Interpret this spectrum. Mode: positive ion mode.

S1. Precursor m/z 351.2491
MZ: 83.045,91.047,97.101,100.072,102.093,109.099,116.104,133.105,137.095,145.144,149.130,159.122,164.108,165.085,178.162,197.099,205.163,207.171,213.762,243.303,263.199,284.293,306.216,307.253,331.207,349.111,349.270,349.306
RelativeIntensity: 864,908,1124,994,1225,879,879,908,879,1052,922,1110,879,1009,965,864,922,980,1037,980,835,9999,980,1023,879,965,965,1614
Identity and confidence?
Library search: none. Formula: undetermined. Small ions: 145.144 C6H17N4+, 97.101 C7H13+. It comes off at 590 s.

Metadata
Source given for the study: environmental samples
MS platform: maXis
Preparation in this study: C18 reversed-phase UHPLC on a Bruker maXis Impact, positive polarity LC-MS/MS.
This injection: material: bacterial isolate; setting: cave
Title: Cave Bacteria Metabolic Profiling
